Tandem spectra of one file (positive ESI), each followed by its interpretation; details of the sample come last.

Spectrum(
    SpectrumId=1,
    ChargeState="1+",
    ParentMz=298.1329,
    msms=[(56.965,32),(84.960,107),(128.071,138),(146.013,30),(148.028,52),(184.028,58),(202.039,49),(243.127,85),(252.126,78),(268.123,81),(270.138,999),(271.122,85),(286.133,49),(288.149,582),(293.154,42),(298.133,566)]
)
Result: Reads as metal adduct ion. Confidence 0.60. Observed at 5.0 min.

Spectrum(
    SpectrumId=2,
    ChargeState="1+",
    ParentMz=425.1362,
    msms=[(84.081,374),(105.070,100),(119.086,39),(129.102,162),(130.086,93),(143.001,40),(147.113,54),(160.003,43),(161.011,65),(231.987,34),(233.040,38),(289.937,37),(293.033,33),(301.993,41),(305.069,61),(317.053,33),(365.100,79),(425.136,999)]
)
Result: Small ions: 147.113 C6H15N2O2+, 130.086 C6H12NO2+, 129.102 C6H13N2O+, 119.086 C9H11+, 105.070 C8H9+, 84.081 C5H10N+. Often a marker: 84.081 (lysine or pipecolate immonium); isomers are possible. Candidate ion formulas, none certain: C17H26N2NaO7S+ 0.11. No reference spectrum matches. Observed at 5.1 min.

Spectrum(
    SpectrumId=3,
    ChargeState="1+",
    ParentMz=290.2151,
    msms=[(56.050,130,"C3H6N+"),(57.070,102,"C4H9+"),(58.066,99,"C3H8N+"),(74.060,178,"C3H8NO+"),(81.070,102,"C6H9+"),(83.086,81,"C6H11+"),(87.026,230,"C4H7S+"),(88.076,208,"C4H10NO+"),(95.086,143,"C7H11+"),(101.042,82,"C5H9S+"),(109.101,114,"C8H13+"),(118.086,88,"C5H12NO2+"),(122.081,187),(199.152,952,"C12H23S+ (C3H9NO2 lost)"),(209.136,118,"C13H21S+ (C2H11NO2 lost)"),(227.147,98,"C13H23OS+ (C2H9NO lost)"),(242.248,927,"C15H32NO+ (OS lost)"),(273.189,999,"C15H29O2S+ (NH3 lost)")]
)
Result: Ion C15H32NO2S+, likely [M+H]+ of C15H31NO2S; structure open. Confidence 0.79. Observed at 5.1 min.

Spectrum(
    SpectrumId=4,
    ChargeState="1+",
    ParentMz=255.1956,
    msms=[(71.086,875,"C5H11+"),(79.055,73,"C6H7+"),(81.070,82,"C6H9+"),(93.070,105,"C7H9+"),(95.086,72,"C7H11+"),(99.081,999,"C6H11O+"),(107.086,179,"C8H11+"),(109.101,98,"C8H13+"),(121.101,77,"C9H13+"),(135.080,73,"C9H11O+"),(149.096,77),(153.091,68,"C9H13O2+"),(163.148,61,"C12H19+ (C3H8O3 lost)"),(177.164,97,"C13H21+ (C2H6O3 lost)"),(187.149,81,"C14H19+ (CH8O3 lost)"),(195.138,61,"C12H19O2+ (C3H8O lost)"),(205.159,392,"C14H21O+ (CH6O2 lost)"),(223.170,348,"C14H23O2+ (CH4O lost)")]
)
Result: Tentatively the lipid FA 14:2;O methyl ester (C15H26O3, [M+H]+). Confidence 0.51. Observed at 5.1 min.

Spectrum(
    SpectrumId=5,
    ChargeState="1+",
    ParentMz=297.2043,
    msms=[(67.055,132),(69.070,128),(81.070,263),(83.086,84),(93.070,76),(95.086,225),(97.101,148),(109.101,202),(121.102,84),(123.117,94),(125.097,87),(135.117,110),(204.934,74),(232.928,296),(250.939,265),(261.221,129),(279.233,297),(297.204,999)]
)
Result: Small ions: 109.101 C8H13+, 97.101 C7H13+, 95.086 C7H11+, 93.070 C7H9+, 83.086 C6H11+, 81.070 C6H9+, 69.070 C5H9+, 67.055 C5H7+. Formula: undetermined. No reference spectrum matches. Observed at 5.6 min.

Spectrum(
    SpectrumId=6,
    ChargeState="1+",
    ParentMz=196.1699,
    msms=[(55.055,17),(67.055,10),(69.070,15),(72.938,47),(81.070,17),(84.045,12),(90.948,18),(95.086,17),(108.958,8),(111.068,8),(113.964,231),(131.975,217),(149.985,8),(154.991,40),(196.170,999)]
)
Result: Best ion formula, uncertain: C12H22NO+. Observed at 5.7 min.

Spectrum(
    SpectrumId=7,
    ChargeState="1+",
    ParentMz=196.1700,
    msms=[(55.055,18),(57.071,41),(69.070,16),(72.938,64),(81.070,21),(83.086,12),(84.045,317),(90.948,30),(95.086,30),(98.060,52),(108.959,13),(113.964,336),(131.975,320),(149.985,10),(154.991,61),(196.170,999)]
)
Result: Best ion formula, uncertain: C12H22NO+. Observed at 6.0 min.

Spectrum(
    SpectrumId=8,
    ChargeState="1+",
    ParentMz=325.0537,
    msms=[(218.074,37),(233.061,33),(237.113,31),(261.055,189,"C17H9O3+ (CH4OS lost)"),(263.071,447,"C17H11O3+ (CH2OS lost)"),(273.055,274),(274.063,135,"C18H10O3+•"),(279.048,42,"C17H11O2S+ (CH2O2 lost)"),(307.043,999,"C18H11O3S+ (H2O lost)")]
)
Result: Best ion formula, uncertain: C18H13O4S+. Confidence 0.70. Observed at 6.1 min.

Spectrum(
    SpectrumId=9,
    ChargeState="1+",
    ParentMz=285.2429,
    msms=[(55.055,58,"C4H7+"),(57.034,254,"C3H5O+"),(57.071,632,"C4H9+"),(67.055,115,"C5H7+"),(69.070,170,"C5H9+"),(71.086,487,"C5H11+"),(81.070,167,"C6H9+"),(83.086,68,"C6H11+"),(85.102,298,"C6H13+"),(89.060,59),(95.086,350,"C7H11+"),(97.101,82,"C7H13+"),(109.102,183,"C8H13+"),(111.117,39,"C8H15+"),(123.117,71,"C9H15+"),(211.206,53,"C14H27O+ (C3H6O2 lost)"),(229.217,91,"C14H29O2+ (C3H4O lost)"),(285.243,999,"precursor")]
)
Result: Ion C17H33O3+, likely [M+H-H2O]+ of C17H34O4; structure open. Class: Glycerolipids. Confidence 0.86. Observed at 6.9 min.

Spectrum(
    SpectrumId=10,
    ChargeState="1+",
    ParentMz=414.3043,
    msms=[(56.050,163,"C3H6N+"),(61.011,54,"C2H5S+"),(102.055,44,"C4H8NO2+"),(104.053,712,"C4H10NS+"),(133.032,389,"C5H9O2S+"),(150.059,999,"C5H12NO2S+"),(366.301,153,"C22H40NO3+ (CH4S lost)")]
)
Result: Likely the lipid FA 18:1 amide of methionine (C23H43NO3S, [M+H]+). Confidence 0.79. Observed at 7.9 min.

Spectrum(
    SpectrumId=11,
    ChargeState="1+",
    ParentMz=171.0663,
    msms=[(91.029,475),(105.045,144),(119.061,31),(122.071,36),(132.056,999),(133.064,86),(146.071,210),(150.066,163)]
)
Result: Candidate ion formulas, none certain: C9H7N4+ 0.54. If right, neutral C9H6N4, [M+H]+. Under C9H7N4+: fragment formulas: 132.056 C7H6N3+, 105.045 C6H5N2+, 91.029 C5H3N2+. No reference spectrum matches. Observed at 9.6 min.

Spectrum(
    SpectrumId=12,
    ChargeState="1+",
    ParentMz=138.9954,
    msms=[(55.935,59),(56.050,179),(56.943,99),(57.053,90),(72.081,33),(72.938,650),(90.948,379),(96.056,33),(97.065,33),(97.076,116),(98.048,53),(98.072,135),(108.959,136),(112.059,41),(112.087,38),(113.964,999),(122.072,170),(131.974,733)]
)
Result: Reads as inorganic or metal-containing ion. Confidence 0.80. Observed at 10.5 min.

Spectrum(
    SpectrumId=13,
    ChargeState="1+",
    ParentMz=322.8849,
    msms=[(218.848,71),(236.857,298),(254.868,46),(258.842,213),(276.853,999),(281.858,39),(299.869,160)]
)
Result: Reads as inorganic or metal-containing ion. Confidence 0.80. Observed at 11.9 min.

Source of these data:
Organism listed for the study: Bacteria
Acquired on: Q Exactive
Treatment: iron added
Strain: JB182
Project: Cheese culture extracts 20190516
Tags: cheese, bacteria, siderophore
